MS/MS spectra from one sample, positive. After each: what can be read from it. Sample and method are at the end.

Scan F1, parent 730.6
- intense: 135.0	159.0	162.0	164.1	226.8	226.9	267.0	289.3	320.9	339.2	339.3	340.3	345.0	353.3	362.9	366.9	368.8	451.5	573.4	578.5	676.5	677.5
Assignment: Tentative composition C41H81NO7P+. Observed at 13.1 min.

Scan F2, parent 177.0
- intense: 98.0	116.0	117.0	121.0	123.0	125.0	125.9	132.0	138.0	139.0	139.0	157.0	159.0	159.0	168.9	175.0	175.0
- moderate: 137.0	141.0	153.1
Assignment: Reads as inorganic or metal-containing ion. Observed at 13.4 min.

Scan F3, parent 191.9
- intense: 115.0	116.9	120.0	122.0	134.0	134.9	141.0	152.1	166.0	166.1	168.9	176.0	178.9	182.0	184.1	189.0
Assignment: Reads as inorganic or metal-containing ion. Observed at 13.6 min.

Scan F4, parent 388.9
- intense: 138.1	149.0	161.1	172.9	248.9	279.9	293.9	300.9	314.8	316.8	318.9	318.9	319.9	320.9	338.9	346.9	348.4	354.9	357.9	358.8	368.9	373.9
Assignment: Reads as inorganic or metal-containing ion. Observed at 13.9 min.

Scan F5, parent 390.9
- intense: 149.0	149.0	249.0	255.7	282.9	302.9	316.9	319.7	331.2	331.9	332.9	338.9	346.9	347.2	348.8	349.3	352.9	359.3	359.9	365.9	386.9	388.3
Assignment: Reads as inorganic or metal-containing ion. Observed at 13.9 min.

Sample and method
Source given for the study: Bryozoan and Tunicates
Mass spectrometer: maXis
Preparation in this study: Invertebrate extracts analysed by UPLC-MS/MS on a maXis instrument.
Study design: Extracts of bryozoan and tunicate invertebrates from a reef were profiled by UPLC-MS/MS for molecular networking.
Method: UPLC-MS/MS, maXis
Material: invertebrate extract (bryozoan or tunicate)
Title: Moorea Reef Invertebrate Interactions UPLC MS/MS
